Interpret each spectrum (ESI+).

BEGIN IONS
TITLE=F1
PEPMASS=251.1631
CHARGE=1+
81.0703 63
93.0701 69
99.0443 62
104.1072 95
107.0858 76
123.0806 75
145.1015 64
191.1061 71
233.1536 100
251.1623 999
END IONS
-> Neutral losses: H2O to 233.1536. By mass alone: 145.1015 C11H13+, 107.0858 C8H11+, 104.1072 C5H14NO+, 93.0701 C7H9+, 81.0703 C6H9+. Commonly read as 104.1072 (choline), though other structures fit. RT = 2.8 min

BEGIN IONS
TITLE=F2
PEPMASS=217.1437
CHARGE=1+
55.0549 294 C4H7+
83.0859 299 C6H11+
95.0858 318 C7H11+
96.0890 247
97.1014 937 C7H13+
107.0858 500 C8H11+
125.0964 999 C8H13O+
135.0806 297 C9H11O+
153.0916 265 C9H13O2+
217.1423 469 C11H21O4+ precursor
END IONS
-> Tentatively azelaic acid monoethyl ester, CCOC(=O)CCCCCCCC(=O)O (C11H20O4, [M+H]+). Estimated probability 0.51. RT = 3.2 min.
Candidates for C11H20O4 [M+H]+, with the chance of each: azelaic acid monoethyl ester, CCOC(=O)CCCCCCCC(=O)O (51%) | Undecanedioic acid, O=C(O)CCCCCCCCCC(=O)O (3%) | something else (46%)

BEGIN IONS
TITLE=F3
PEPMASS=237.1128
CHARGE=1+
97.0650 48 C6H9O+
105.0337 999 C7H5O+
106.0370 78
115.0756 116 C6H11O2+
163.0757 736 C10H11O2+
164.0791 89
END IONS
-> Likely formula C13H16O4 ([M+H]+, ion C13H17O4+). Likely class: Benzene and substituted derivatives. A better scan would help confirm this. Estimated probability 0.87. RT = 3.1 min

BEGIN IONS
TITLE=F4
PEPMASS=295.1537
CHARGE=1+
81.0702 326 C6H9+
93.0701 270 C7H9+
95.0857 336 C7H11+
105.0701 338 C8H9+
107.0858 320 C8H11+
131.0858 339 C10H11+
133.1014 584 C10H13+
175.1120 852 C12H15O+
235.1333 999 C14H19O3+
277.2160 364
END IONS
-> Ion formula probably C14H24NaO5+. Another ion of the same compound would help confirm this. Estimated probability 0.79. RT = 3.1 min

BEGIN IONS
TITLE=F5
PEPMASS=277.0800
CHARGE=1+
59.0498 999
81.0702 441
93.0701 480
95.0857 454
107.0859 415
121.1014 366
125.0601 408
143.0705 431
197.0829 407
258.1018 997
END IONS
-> By mass alone: 95.0857 C7H11+, 93.0701 C7H9+, 81.0702 C6H9+, 59.0498 C3H7O+. RT = 3.0 min

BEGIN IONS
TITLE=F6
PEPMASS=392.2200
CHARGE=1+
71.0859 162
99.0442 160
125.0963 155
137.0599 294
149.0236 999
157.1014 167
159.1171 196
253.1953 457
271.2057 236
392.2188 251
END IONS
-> By mass alone: 159.1171 C12H15+, 157.1014 C12H13+, 71.0859 C5H11+. RT = 2.6 min

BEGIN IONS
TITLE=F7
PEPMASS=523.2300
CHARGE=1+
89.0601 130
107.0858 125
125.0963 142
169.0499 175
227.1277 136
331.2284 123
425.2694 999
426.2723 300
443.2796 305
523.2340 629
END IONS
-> By mass alone: 107.0858 C8H11+, 89.0601 C4H9O2+. RT = 2.9 min

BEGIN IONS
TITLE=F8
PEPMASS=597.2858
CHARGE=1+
89.0599 178 C4H9O2+
126.0222 429 C2H8NO3S+
133.0863 86 C6H13O3+
161.1328 83 C12H17+
201.1640 149 C15H21+
208.0643 157 C7H14NO4S+
215.1799 100 C16H23+
339.2691 129 C24H35O+
464.2836 999 C22H42NO9+
465.2870 310
END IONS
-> Likely Taurochenodeoxycholic acid 3-sulfate, CC(CCC(=O)NCCS(=O)(=O)O)C1CCC2C3C(O)CC4CC(OS(=O)(=O)O)CCC4(C)C3CCC12C or a close isomer (C26H45NO9S2, [M+NH4]+). Estimated probability 0.89. RT = 2.7 min.
Candidates for C26H45NO9S2 [M+NH4]+, with the chance of each: Taurochenodeoxycholic acid 3-sulfate, CC(CCC(=O)NCCS(=O)(=O)O)C1CCC2C3C(O)CC4CC(OS(=O)(=O)O)CCC4(C)C3CCC12C (38%) | Taurochenodeoxycholic acid 7-sulfate, CC(CCC(=O)NCCS(=O)(=O)O)C1CCC2C3C(OS(=O)(=O)O)CC4CC(O)CCC4(C)C3CCC12C (12%) | taurodeoxycholic acid 3-sulfate, CC(CCC(=O)NCCS(=O)(=O)O)C1CCC2C3CCC4CC(OS(=O)(=O)O)CCC4(C)C3CC(O)C12C (9%) | something else (41%)

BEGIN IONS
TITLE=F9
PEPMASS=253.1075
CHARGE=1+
57.0341 77 C3H5O+
69.0703 77 C5H9+
87.0443 213 C4H7O2+
87.0807 35
97.0650 244 C6H9O+
105.0337 293 C7H5O+
115.0756 999 C6H11O2+
149.0601 465 C9H9O2+
150.0634 52
163.0757 325 C10H11O2+
END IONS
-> Likely formula C13H16O5 ([M+H]+, ion C13H17O5+). Estimated probability 0.85. RT = 3.1 min

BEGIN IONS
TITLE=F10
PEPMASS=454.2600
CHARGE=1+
95.0857 343 C7H11+
107.0858 319 C8H11+
109.1013 266 C8H13+
121.1016 285 C9H13+
125.0964 315 C8H13O+
133.1013 281 C10H13+
145.1015 300 C11H13+
253.1954 999 C19H25+
279.2109 868 C21H27+
297.2212 806 C21H29O+
END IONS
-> Ion formula probably C24H40NO5S+. A better scan would help confirm this. Estimated probability 0.63. RT = 2.9 min

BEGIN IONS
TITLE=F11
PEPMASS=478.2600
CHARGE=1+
59.0497 428 C3H7O+
117.0701 719 C9H9+
126.0222 999 C2H8NO3S+
133.1014 350 C10H13+
157.1015 281 C12H13+
175.1120 551 C12H15O+
217.1594 283 C15H21O+
335.2375 488 C24H31O+
353.2482 659 C24H33O2+
478.2624 478 C26H40NO5S+ precursor
END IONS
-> Likely formula C26H39NO5S ([M+H]+, ion C26H40NO5S+). A better scan would help confirm this. Estimated probability 0.79. RT = 3.2 min.
Candidates, with the chance of each: CC(CCC(=O)NCCS(=O)(=O)O)C1CCC2C3C=CC4=CC(=O)CCC4(C)C3CCC12C as [M+H]+ (in silico) (14%) | CC(CCC(=O)NCCS(=O)(=O)O)C1CCC2C3C(O)CC4=CC(=O)CCC4(C)C3CCC12C as [M+H-H2O]+ (4%) | something else (82%)

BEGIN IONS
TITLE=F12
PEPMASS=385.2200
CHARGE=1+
67.0547 376 C5H7+
83.0859 408 C6H11+
93.0702 373 C7H9+
95.0858 999 C7H11+
99.0443 807 C5H7O2+
107.0858 407 C8H11+
109.1014 425 C8H13+
125.0963 579 C8H13O+
223.1336 372 C13H19O3+
385.2203 381 C20H33O7+ precursor
END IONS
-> Ion formula probably C20H33O7+. Another ion of the same compound would help confirm this. Estimated probability 0.83. RT = 3.2 min

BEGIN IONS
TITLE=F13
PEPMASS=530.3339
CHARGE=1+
81.0702 236 C6H9+
89.0598 277 C4H9O2+
95.0857 159 C7H11+
126.0220 432
133.0861 139 C6H13O3+
159.1172 143 C12H15+
161.1325 160 C12H17+
283.2419 999 C21H31+
284.2453 235
301.2522 712 C21H33O+
END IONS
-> Likely formula C27H44O9 ([M+NH4]+, ion C27H48NO9+). Estimated probability 0.83. RT = 2.6 min

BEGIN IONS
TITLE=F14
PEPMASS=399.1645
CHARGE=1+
59.0498 141 C3H7O+
89.0600 214 C4H9O2+
99.0443 180 C5H7O2+
105.0337 121 C7H5O+
117.0913 49 C6H13O2+
145.0498 46 C6H9O4+
149.0601 999 C9H9O2+
150.0634 107
193.0863 87 C11H13O3+
233.1020 53 C10H17O6+
END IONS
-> Ion formula probably C19H27O9+. Estimated probability 0.56. RT = 2.9 min

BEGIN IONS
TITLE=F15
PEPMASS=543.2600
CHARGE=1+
81.0702 273 C6H9+
95.0858 149 C7H11+
107.0858 183 C8H11+
133.1014 290 C10H13+
145.1015 412 C11H13+
147.1172 232 C11H15+
159.1173 336 C12H15+
199.1330 159 C11H19O3+
255.2110 999 C19H27+
256.2147 217
END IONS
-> Ion formula probably C27H43O9S+. Estimated probability 0.50. RT = 2.9 min

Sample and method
Sample origin: Homo sapiens
Mass spectrometer: Q Exactive
Study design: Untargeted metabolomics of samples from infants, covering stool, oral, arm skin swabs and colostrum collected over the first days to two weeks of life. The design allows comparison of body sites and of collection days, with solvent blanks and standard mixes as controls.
This injection: material: feces; method: C18 reverse phase, positive ESI, Q Exactive; time: day 2; extract: ethanol-water (9:1)
